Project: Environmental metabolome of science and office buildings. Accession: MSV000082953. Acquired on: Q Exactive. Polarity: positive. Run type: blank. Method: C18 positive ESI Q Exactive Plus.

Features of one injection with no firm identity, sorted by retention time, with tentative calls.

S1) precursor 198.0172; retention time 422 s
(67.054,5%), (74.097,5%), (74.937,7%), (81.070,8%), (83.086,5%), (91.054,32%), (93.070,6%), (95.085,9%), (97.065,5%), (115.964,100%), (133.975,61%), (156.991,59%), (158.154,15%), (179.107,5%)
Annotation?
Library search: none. Formula: undetermined.

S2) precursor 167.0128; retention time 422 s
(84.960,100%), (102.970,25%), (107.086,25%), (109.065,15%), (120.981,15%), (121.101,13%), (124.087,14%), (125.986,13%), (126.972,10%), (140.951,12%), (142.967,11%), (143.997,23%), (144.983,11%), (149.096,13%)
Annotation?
Likely calcium adduct ion: CaC5H7N2O2+.

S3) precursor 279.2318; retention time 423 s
(57.070,28%) [C4H9+], (67.054,30%) [C5H7+], (69.070,22%) [C5H9+], (71.086,20%) [C5H11+], (81.070,50%) [C6H9+], (93.070,15%) [C7H9+], (95.086,45%) [C7H11+], (107.085,15%) [C8H11+], (109.101,28%) [C8H13+], (121.101,20%), (123.117,17%) [C9H15+], (135.117,17%) [C10H15+], (149.023,100%), (279.231,59%) [precursor]
Best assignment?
Ion formula C18H31O2+; adduct and structure open.

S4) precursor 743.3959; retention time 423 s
(57.070,16%) [C4H9+], (71.086,16%) [C5H11+], (81.070,12%) [C6H9+], (83.085,17%) [C6H11+], (85.101,10%) [C6H13+], (95.086,15%) [C7H11+], (97.101,34%) [C7H13+], (107.086,9%) [C8H11+], (109.101,10%) [C8H13+], (125.096,44%), (189.112,38%) [C9H17O4+], (227.128,23%) [C12H19O4+], (483.368,100%) [C28H51O6+], (484.371,19%)
What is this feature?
A weak lead: PI 25:1;O2, C34H63O15P, [M+H]+.

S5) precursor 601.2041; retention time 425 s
(57.070,7%) [C4H9+], (71.086,7%) [C5H11+], (81.070,2%) [C6H9+], (85.101,5%) [C6H13+], (89.060,18%) [C4H9O2+], (95.085,2%) [C7H11+], (105.034,2%) [C7H5O+], (107.086,2%) [C8H11+], (109.101,2%) [C8H13+], (133.086,12%) [C6H13O3+], (177.112,4%) [C8H17O4+], (233.078,16%) [C11H14NaO4+], (381.094,7%) [C19H18NaO7+], (601.204,100%) [precursor]
What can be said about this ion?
C32H34NaO10+; most likely C32H34O10 as [M+Na]+. No structure assigned. Another ion of the same compound would help confirm this.

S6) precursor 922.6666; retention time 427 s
(69.070,5%) [C5H9+], (71.086,40%) [C5H11+], (73.065,10%) [C4H9O+], (85.101,27%) [C6H13+], (87.044,19%) [C4H7O2+], (89.060,100%) [C4H9O2+], (117.091,14%) [C6H13O2+], (130.086,7%), (131.070,6%) [C6H11O3+], (133.086,70%) [C6H13O3+], (177.112,26%) [C8H17O4+], (221.138,5%) [C10H21O5+], (315.290,5%) [C19H39O3+], (922.664,11%) [precursor]
What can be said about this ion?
[M+NH4]+ of C45H92O17; a weak lead is CCCCCCCCCCCCCOCCOCCOCCOCCOCCOCCOCCOCCOCCOCCOCCOCCOCCOCCOCCOCCO or something close to it.
Chance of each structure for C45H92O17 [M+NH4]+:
CCCCCCCCCCCCCOCCOCCOCCOCCOCCOCCOCCOCCOCCOCCOCCOCCOCCOCCOCCOCCO: 0.33
CC(C)CCCCCCCCCCOCCOCCOCCOCCOCCOCCOCCOCCOCCOCCOCCOCCOCCOCCOCCOCCO: 0.09
none of these: 0.58

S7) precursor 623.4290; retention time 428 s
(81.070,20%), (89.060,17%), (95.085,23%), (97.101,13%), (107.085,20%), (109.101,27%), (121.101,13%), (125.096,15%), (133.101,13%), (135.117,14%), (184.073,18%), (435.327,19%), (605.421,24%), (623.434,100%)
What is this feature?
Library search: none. Formula: undetermined. Small ions: 135.117 C10H15+, 133.101 C10H13+, 109.101 C8H13+, 107.085 C8H11+, 97.101 C7H13+, 95.085 C7H11+, 89.060 C4H9O2+, 81.070 C6H9+.

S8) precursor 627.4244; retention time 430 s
(57.070,69%) [C4H9+], (67.054,42%) [C5H7+], (71.086,63%) [C5H11+], (81.070,59%) [C6H9+], (83.085,34%) [C6H11+], (85.101,39%) [C6H13+], (91.054,42%) [C7H7+], (93.070,36%) [C7H9+], (95.085,78%) [C7H11+], (105.070,31%) [C8H9+], (107.086,32%) [C8H11+], (109.101,44%) [C8H13+], (119.085,38%) [C9H11+], (341.305,100%) [C21H41O3+]
Annotation?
Best ion formula, uncertain: C38H59O7+. A better scan would help confirm this.

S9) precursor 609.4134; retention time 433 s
(81.070,11%) [C6H9+], (83.085,10%) [C6H11+], (95.085,15%) [C7H11+], (105.070,8%) [C8H9+], (107.086,14%) [C8H11+], (109.101,12%) [C8H13+], (119.086,9%) [C9H11+], (121.101,9%), (133.101,8%) [C10H13+], (137.132,8%) [C10H17+], (229.159,7%) [C16H21O+], (435.325,11%) [C30H43O2+], (591.406,19%), (609.417,100%) [precursor]
What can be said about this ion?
Best ion formula, uncertain: C38H57O6+.

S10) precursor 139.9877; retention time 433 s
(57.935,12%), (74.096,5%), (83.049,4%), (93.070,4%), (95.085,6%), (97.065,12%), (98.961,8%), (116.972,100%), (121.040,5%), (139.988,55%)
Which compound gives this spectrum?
Likely inorganic or metal-containing ion.

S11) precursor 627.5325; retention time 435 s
(57.070,68%) [C4H9+], (67.054,42%) [C5H7+], (71.086,56%) [C5H11+], (81.070,55%) [C6H9+], (85.101,40%) [C6H13+], (89.060,28%), (91.054,42%) [C7H7+], (93.070,29%) [C7H9+], (95.085,69%) [C7H11+], (105.070,28%) [C8H9+], (109.101,39%) [C8H13+], (119.085,37%) [C9H11+], (341.305,100%) [C21H41O3+], (627.533,80%) [precursor]
Best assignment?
Best ion formula, uncertain: C41H71O4+.

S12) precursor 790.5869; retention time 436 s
(57.070,36%) [C4H9+], (69.070,5%) [C5H9+], (71.086,38%) [C5H11+], (73.065,8%) [C4H9O+], (85.101,27%) [C6H13+], (87.044,14%) [C4H7O2+], (89.060,100%) [C4H9O2+], (99.117,5%) [C7H15+], (117.091,11%) [C6H13O2+], (130.086,7%), (133.086,66%) [C6H13O3+], (177.112,25%) [C8H17O4+], (221.138,5%) [C10H21O5+], (790.591,6%) [precursor]
Which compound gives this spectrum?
C39H84NO14+; most likely C39H80O14 as [M+NH4]+. No structure assigned. Class: Organooxygen compounds.
Chance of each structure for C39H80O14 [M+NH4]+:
CCCCCCCCCCCCCOCCOCCOCCOCCOCCOCCOCCOCCOCCOCCOCCOCCOCCO: 0.26
CC(C)CCCCCCCCCCOCCOCCOCCOCCOCCOCCOCCOCCOCCOCCOCCOCCOCCO: 0.05
none of these: 0.69

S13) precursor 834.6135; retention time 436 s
(71.086,35%) [C5H11+], (73.065,9%) [C4H9O+], (85.101,25%) [C6H13+], (87.044,17%) [C4H7O2+], (89.060,100%) [C4H9O2+], (99.117,5%) [C7H15+], (117.091,11%) [C6H13O2+], (130.086,7%), (131.070,5%) [C6H11O3+], (133.086,64%) [C6H13O3+], (177.112,23%) [C8H17O4+], (184.073,4%), (221.138,6%) [C10H21O5+], (834.622,6%) [precursor]
What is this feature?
[M+NH4]+ of C41H84O15; a weak lead is CCCCCCCCCCCCCOCCOCCOCCOCCOCCOCCOCCOCCOCCOCCOCCOCCOCCOCCO or something close to it.
Chance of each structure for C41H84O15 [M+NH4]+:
CCCCCCCCCCCCCOCCOCCOCCOCCOCCOCCOCCOCCOCCOCCOCCOCCOCCOCCO: 0.37
CC(C)CCCCCCCCCCOCCOCCOCCOCCOCCOCCOCCOCCOCCOCCOCCOCCOCCOCCO: 0.05
none of these: 0.58

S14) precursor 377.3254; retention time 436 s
(57.070,86%) [C4H9+], (69.070,5%) [C5H9+], (71.086,85%) [C5H11+], (85.101,57%) [C6H13+], (89.060,100%), (99.117,7%) [C7H15+], (107.070,8%) [C4H11O3+], (113.132,4%), (130.086,6%), (133.086,49%), (151.096,7%) [C6H15O4+], (177.112,11%), (195.123,62%) [C8H19O5+], (377.326,20%) [precursor]
Annotation?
[M+H]+ of C21H44O5; a weak lead is 2-[2-[2-(2-tridecoxyethoxy)ethoxy]ethoxy]ethanol, CCCCCCCCCCCCCOCCOCCOCCOCCO or something close to it. Class: Organooxygen compounds.
Chance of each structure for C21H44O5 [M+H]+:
2-[2-[2-(2-tridecoxyethoxy)ethoxy]ethoxy]ethanol, CCCCCCCCCCCCCOCCOCCOCCOCCO: 0.58
none of these: 0.42

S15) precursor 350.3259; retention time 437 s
(57.070,75%) [C4H9+], (71.086,75%) [C5H11+], (85.101,56%) [C6H13+], (89.060,63%), (99.117,7%) [C7H15+], (107.070,5%) [C4H11O3+], (113.132,5%) [C8H17+], (127.148,3%), (130.086,4%), (133.086,21%), (151.096,100%) [C6H15O4+], (152.100,4%), (333.300,35%) [C19H41O4+ loss of NH3], (334.303,5%)
Identity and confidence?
[M+NH4]+ of C19H40O4; a weak lead is 2-[2-(2-tridecoxyethoxy)ethoxy]ethanol, CCCCCCCCCCCCCOCCOCCOCCO or something close to it.
Chance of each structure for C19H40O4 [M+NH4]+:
2-[2-(2-tridecoxyethoxy)ethoxy]ethanol, CCCCCCCCCCCCCOCCOCCOCCO: 0.58
2-[2-[2-(11-methyldodecoxy)ethoxy]ethoxy]ethanol, CC(C)CCCCCCCCCCOCCOCCOCCO: 0.07
none of these: 0.35

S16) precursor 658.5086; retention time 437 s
(57.070,38%) [C4H9+], (71.086,41%) [C5H11+], (73.065,7%) [C4H9O+], (85.101,28%) [C6H13+], (87.044,9%) [C4H7O2+], (89.060,100%) [C4H9O2+], (99.117,6%) [C7H15+], (117.091,9%) [C6H13O2+], (133.086,68%) [C6H13O3+], (177.112,25%) [C8H17O4+], (221.138,6%) [C10H21O5+], (459.280,6%) [C20H43O11+], (641.483,11%) [C33H69O11+ loss of NH3], (658.510,9%) [precursor]
What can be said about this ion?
[M+NH4]+ of C33H68O11; a weak lead is C13-Alcohol-10-ethoxylate, CCCCCCCCCCCCCOCCOCCOCCOCCOCCOCCOCCOCCOCCOCCO or something close to it. Class: Organooxygen compounds.
Chance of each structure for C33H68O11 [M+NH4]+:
C13-Alcohol-10-ethoxylate, CCCCCCCCCCCCCOCCOCCOCCOCCOCCOCCOCCOCCOCCOCCO: 0.38
CC(C)CCCCCCCCCCOCCOCCOCCOCCOCCOCCOCCOCCOCCOCCO: 0.04
none of these: 0.58

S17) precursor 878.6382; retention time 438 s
(71.086,34%) [C5H11+], (73.065,9%) [C4H9O+], (85.101,24%) [C6H13+], (87.044,20%) [C4H7O2+], (89.060,100%) [C4H9O2+], (99.117,4%) [C7H15+], (117.091,12%) [C6H13O2+], (130.086,7%), (131.070,6%) [C6H11O3+], (133.086,69%) [C6H13O3+], (177.112,25%) [C8H17O4+], (183.211,5%) [C13H27+], (221.138,5%) [C10H21O5+], (315.289,4%) [C19H39O3+]
Best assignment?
[M+NH4]+ of C43H88O16; a weak lead is CCCCCCCCCCCCCOCCOCCOCCOCCOCCOCCOCCOCCOCCOCCOCCOCCOCCOCCOCCO or something close to it.
Chance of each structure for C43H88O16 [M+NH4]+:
CCCCCCCCCCCCCOCCOCCOCCOCCOCCOCCOCCOCCOCCOCCOCCOCCOCCOCCOCCO: 0.28
CC(C)CCCCCCCCCCOCCOCCOCCOCCOCCOCCOCCOCCOCCOCCOCCOCCOCCOCCOCCO: 0.07
none of these: 0.65

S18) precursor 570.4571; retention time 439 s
(57.070,38%) [C4H9+], (71.086,41%) [C5H11+], (73.065,5%) [C4H9O+], (85.101,29%) [C6H13+], (89.060,100%) [C4H9O2+], (99.117,6%) [C7H15+], (113.132,5%) [C8H17+], (117.091,6%) [C6H13O2+], (133.086,66%) [C6H13O3+], (177.112,23%) [C8H17O4+], (221.138,5%) [C10H21O5+], (371.227,13%) [C16H35O9+], (553.431,18%) [C29H61O9+ loss of NH3], (570.458,6%) [precursor]
Which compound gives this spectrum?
[M+NH4]+ of C29H60O9; a weak lead is CCCCCCCCCCCCCOCCOCCOCCOCCOCCOCCOCCOCCO or something close to it. Class: Organooxygen compounds.
Chance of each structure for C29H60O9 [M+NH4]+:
CCCCCCCCCCCCCOCCOCCOCCOCCOCCOCCOCCOCCO: 0.41
CC(C)CCCCCCCCCCOCCOCCOCCOCCOCCOCCOCCOCCO: 0.10
none of these: 0.49

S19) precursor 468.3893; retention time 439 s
(57.070,31%) [C4H9+], (69.070,6%) [C5H9+], (71.086,31%) [C5H11+], (85.101,21%) [C6H13+], (89.060,100%), (95.086,8%) [C7H11+], (97.101,8%) [C7H13+], (109.101,10%) [C8H13+], (130.086,7%), (133.086,54%), (177.112,20%), (257.247,8%) [C16H33O2+], (283.175,15%) [C12H27O7+], (451.364,28%) [C24H51O7+ loss of NH3]
What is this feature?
[M+NH4]+ of C24H50O7; a weak lead is Hexaethylene glycol monododecyl ether, CCCCCCCCCCCCOCCOCCOCCOCCOCCOCCO or something close to it. Class: Organooxygen compounds.
Chance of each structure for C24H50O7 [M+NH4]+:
Hexaethylene glycol monododecyl ether, CCCCCCCCCCCCOCCOCCOCCOCCOCCOCCO: 0.56
none of these: 0.44

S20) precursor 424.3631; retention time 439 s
(57.070,33%) [C4H9+], (69.070,11%) [C5H9+], (71.086,30%) [C5H11+], (81.070,11%) [C6H9+], (85.101,20%) [C6H13+], (89.060,100%), (95.086,9%) [C7H11+], (97.065,8%) [C6H9O+], (97.101,8%) [C7H13+], (125.060,9%) [C7H9O2+], (133.086,52%), (177.112,12%), (239.149,21%) [C10H23O6+], (407.337,36%) [C22H47O6+ loss of NH3]
Identity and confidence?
[M+NH4]+ of C22H46O6; a weak lead is Laureth-5, CCCCCCCCCCCCOCCOCCOCCOCCOCCO or something close to it. Class: Organooxygen compounds.
Chance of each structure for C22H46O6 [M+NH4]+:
Laureth-5, CCCCCCCCCCCCOCCOCCOCCOCCOCCO: 0.67
CCCCCC(C)CCCCCOCCOCCOCCOCCOCCO: 0.07
CCCCCCCCC(C)CCOCCOCCOCCOCCOCCO: 0.06
CCCCCCC(C)CCCCOCCOCCOCCOCCOCCO: 0.03
none of these: 0.17

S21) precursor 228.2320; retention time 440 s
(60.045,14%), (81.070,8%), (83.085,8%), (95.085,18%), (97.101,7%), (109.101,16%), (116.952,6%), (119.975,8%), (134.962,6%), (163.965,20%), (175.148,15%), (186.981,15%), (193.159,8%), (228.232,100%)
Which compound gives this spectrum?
Best ion formula, uncertain: C14H30NO+.

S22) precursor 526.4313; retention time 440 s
(57.070,39%) [C4H9+], (71.086,42%) [C5H11+], (85.101,30%) [C6H13+], (89.060,100%), (99.117,6%) [C7H15+], (113.132,5%) [C8H17+], (133.086,70%), (177.112,24%), (221.138,5%), (315.289,6%), (327.201,23%) [C14H31O8+], (509.404,28%) [C27H57O8+ loss of NH3], (510.408,4%), (526.431,5%) [precursor]
What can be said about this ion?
[M+NH4]+ of C27H56O8; a weak lead is CCCCCCCCCCCCCOCCOCCOCCOCCOCCOCCOCCO or something close to it.
Chance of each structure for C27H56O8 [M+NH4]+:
CCCCCCCCCCCCCOCCOCCOCCOCCOCCOCCOCCO: 0.68
CC(C)CCCCCCCCCCOCCOCCOCCOCCOCCOCCOCCO: 0.04
none of these: 0.28

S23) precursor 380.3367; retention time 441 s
(57.070,34%) [C4H9+], (71.086,34%) [C5H11+], (81.070,8%) [C6H9+], (85.101,21%) [C6H13+], (89.060,100%), (95.085,6%) [C7H11+], (97.101,7%) [C7H13+], (107.070,8%) [C4H11O3+], (130.086,6%), (133.086,40%), (177.112,9%), (195.123,39%) [C8H19O5+], (363.310,51%) [C20H43O5+ loss of NH3], (364.313,7%)
Which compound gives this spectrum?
Likely 3,6,9,12-Tetraoxatetracosan-1-ol, CCCCCCCCCCCCOCCOCCOCCOCCO or a close isomer (C20H42O5, [M+NH4]+). Class: Organooxygen compounds.
Chance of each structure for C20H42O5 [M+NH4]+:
3,6,9,12-Tetraoxatetracosan-1-ol, CCCCCCCCCCCCOCCOCCOCCOCCO: 0.78
2-[2-[2-[2-(3-methylundecoxy)ethoxy]ethoxy]ethoxy]ethanol, CCCCCCCCC(C)CCOCCOCCOCCOCCO: 0.06
none of these: 0.16

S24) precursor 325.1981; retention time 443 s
(57.070,1%) [C4H9+], (71.086,1%) [C5H11+], (81.070,1%) [C6H9+], (83.085,1%) [C6H11+], (95.085,1%) [C7H11+], (109.101,1%) [C8H13+], (121.101,1%), (186.222,1%), (261.895,1%), (269.136,2%) [C12H22NaO5+ loss of C4H8], (284.293,1%), (284.910,1%), (307.263,1%), (325.198,100%) [precursor]
What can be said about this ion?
Best ion formula, uncertain: C16H30NaO5+.

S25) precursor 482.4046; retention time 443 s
(57.070,39%) [C4H9+], (69.070,4%), (71.086,42%) [C5H11+], (85.101,29%) [C6H13+], (89.060,100%), (99.117,6%) [C7H15+], (113.132,5%) [C8H17+], (133.086,65%), (177.112,23%), (195.123,4%), (239.149,4%) [C10H23O6+], (283.175,40%) [C12H27O7+], (465.378,39%) [C25H53O7+ loss of NH3], (466.381,5%)
What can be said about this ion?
C25H56NO7+; most likely C25H52O7 as [M+NH4]+. No structure assigned. A better scan would help confirm this.
Chance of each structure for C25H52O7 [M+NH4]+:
CCCCCCCCCCCCCOCCOCCOCCOCCOCCOCCO: 0.22
CCCCCCCCCCCC(C)OCCOCCOCCOCCOCCOCCO (in silico): 0.06
none of these: 0.72

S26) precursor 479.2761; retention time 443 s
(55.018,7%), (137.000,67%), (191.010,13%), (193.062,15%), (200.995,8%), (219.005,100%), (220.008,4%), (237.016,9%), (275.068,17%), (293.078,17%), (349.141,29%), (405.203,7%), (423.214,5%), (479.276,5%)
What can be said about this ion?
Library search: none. Ranked ion formulas (unconfirmed): C23H44O8P+, score 0.61. If right, neutral C23H43O8P, [M+H]+. Under C23H44O8P+: peaks explained: 423.214 C19H36O8P+, 405.203 C19H34O7P+, 349.141 C15H26O7P+, 293.078 C11H18O7P+, 237.016 C7H10O7P+, 219.005 C7H8O6P+, 200.995 C7H6O5P+, 193.062 C7H14O4P+, 191.010 C6H8O5P+, 137.000 C3H6O4P+, 55.018 C3H3O+.

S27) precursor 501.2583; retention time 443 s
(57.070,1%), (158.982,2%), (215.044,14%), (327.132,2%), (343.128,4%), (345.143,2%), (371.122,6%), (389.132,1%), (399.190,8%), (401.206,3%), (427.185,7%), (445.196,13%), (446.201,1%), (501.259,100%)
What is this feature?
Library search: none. Ranked ion formulas (unconfirmed): C23H43NaO8P+, score 0.08. Mass differences fit C4H8 to 445.196. Small ions: 57.070 C4H9+.

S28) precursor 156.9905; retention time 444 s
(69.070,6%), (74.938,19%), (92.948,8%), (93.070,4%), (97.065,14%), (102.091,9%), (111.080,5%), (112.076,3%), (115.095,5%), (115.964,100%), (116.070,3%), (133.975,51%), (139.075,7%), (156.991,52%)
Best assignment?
Likely inorganic or metal-containing ion. A better scan would help confirm this.

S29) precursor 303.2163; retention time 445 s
(57.070,9%) [C4H9+], (71.013,13%) [C3H3O2+], (89.023,100%) [C3H5O3+], (113.060,7%) [C6H9O2+], (145.086,34%) [C7H13O3+]
What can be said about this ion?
Tentatively dibutyl 2-butoxybutanedioate, CCCCOC(=O)CC(OCCCC)C(=O)OCCCC (C16H30O5, [M+H]+).
Chance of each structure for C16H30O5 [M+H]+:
dibutyl 2-butoxybutanedioate, CCCCOC(=O)CC(OCCCC)C(=O)OCCCC: 0.60
bis(2-methylpropyl) 2-(2-methylpropoxy)butanedioate, CC(C)COC(=O)CC(OCC(C)C)C(=O)OCC(C)C: 0.09
none of these: 0.31
